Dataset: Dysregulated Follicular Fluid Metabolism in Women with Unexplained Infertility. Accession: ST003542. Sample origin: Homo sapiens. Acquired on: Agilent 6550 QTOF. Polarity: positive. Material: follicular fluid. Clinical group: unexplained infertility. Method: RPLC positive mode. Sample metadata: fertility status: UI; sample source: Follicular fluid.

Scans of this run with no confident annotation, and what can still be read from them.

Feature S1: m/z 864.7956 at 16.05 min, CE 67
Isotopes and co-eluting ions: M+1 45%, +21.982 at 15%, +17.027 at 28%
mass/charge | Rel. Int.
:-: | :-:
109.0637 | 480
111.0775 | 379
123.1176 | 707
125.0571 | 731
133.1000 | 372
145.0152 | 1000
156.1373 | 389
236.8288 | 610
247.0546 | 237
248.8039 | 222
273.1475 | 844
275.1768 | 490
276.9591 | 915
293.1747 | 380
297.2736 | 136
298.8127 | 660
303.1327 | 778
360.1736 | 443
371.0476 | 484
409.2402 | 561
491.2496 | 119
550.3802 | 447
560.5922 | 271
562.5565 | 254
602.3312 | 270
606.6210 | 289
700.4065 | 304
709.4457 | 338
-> Tentative composition C54H106NO6+.

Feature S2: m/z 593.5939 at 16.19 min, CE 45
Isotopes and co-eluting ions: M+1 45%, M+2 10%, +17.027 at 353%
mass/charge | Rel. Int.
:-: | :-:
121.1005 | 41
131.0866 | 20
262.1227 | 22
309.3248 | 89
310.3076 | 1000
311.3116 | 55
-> Tentatively CCCCCCCCCCCCCCCCCC(=O)NCCNC(=O)CCCCCCCCCCCCCCCCC or a related isomer (C38H76N2O2, [M+H]+). Class: Fatty Acyls.
Peak formulas, by exact mass: 121.1005: C9H13+ | 309.3248: C20H41N2+ | 310.3076: C20H40NO+
Possible structures for C38H76N2O2 [M+H]+ (probability): 0.42 CCCCCCCCCCCCCCCCCC(=O)NCCNC(=O)CCCCCCCCCCCCCCCCC | 0.58 none of these

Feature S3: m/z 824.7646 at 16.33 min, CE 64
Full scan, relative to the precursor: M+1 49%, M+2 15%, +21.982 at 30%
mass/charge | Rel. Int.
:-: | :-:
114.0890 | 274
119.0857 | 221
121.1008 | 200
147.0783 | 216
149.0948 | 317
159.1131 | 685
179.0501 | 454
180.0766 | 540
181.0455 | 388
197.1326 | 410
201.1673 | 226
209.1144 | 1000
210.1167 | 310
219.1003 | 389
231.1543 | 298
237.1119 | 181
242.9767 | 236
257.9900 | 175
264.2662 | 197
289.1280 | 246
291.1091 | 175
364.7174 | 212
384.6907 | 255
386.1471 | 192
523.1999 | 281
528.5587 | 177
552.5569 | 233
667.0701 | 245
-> Low-mass fragments fit 149.0948 C10H13O+, 121.1008 C9H13+. No confident formula. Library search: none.

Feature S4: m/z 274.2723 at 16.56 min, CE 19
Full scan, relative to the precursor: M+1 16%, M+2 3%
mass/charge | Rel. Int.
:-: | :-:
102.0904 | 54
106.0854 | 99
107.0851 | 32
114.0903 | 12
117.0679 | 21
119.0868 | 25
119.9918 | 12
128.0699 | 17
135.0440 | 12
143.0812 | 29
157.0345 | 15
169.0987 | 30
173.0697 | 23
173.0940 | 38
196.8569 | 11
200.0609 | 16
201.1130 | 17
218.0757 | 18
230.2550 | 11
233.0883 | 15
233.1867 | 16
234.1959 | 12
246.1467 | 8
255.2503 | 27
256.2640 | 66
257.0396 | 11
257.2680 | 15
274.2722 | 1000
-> Tentative composition C16H36NO2+.

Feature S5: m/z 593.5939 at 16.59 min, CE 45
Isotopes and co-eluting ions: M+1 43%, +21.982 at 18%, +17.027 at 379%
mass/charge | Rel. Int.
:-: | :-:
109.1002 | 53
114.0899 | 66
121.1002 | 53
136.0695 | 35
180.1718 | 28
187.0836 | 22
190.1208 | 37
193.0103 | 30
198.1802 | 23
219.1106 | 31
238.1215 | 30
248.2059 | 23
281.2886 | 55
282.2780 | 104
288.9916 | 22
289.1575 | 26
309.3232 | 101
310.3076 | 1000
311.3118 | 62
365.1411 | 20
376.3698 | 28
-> Tentative composition C38H77N2O2+. Class: Fatty Acyls.
Peak formulas, by exact mass: 109.1002: C8H13+ | 114.0899: C6H12NO+ | 121.1002: C9H13+ | 282.2780: C18H36NO+ | 310.3076: C20H40NO+
Possible structures for C38H76N2O2 [M+H]+ (probability): 0.44 CCCCCCCCCCCCCCCCCC(=O)NCCNC(=O)CCCCCCCCCCCCCCCCC | 0.05 CC(C)CCCCCCCCCCCCCCC(=O)NCCNC(=O)CCCCCCCCCCCCCCC(C)C | 0.51 none of these

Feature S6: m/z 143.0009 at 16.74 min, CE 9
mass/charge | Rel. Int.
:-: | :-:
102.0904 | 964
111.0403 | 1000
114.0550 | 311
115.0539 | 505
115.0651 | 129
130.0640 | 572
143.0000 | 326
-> No confident formula. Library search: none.

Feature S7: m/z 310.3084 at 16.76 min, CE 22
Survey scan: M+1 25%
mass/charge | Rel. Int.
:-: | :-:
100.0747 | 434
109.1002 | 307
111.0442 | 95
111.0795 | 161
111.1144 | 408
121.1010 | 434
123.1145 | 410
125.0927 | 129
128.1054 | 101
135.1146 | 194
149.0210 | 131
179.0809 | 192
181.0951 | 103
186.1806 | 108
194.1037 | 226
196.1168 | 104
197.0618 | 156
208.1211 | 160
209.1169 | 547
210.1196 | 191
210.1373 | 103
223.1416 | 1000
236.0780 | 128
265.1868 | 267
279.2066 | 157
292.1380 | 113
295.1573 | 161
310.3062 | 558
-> Low-mass fragments fit 111.0795 C7H11O+, 109.1002 C8H13+, 100.0747 C5H10NO+. No confident formula. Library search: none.

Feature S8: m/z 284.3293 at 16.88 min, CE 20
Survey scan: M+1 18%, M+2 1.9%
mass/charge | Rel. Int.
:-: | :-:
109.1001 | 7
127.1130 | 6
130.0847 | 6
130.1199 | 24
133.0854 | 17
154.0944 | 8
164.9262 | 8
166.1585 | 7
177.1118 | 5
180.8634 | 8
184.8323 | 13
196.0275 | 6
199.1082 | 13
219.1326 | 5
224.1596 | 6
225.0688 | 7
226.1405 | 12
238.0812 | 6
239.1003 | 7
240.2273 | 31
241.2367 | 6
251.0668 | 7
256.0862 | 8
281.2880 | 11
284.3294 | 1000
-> No confident formula. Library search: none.

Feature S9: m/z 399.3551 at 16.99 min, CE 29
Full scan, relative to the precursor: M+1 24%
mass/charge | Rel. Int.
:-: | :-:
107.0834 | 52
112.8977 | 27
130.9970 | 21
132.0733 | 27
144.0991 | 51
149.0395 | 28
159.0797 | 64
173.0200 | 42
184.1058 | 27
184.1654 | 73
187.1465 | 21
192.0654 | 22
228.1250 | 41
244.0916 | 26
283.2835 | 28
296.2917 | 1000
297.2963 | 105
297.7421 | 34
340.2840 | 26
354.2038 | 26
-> Tentative composition C23H47N2O3+. Much of the strong signal is not assigned to this ion.

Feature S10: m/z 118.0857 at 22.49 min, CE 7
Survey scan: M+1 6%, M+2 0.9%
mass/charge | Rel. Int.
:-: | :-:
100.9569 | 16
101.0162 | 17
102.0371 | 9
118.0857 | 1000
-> Composition C5H12NO2+; not identified further.
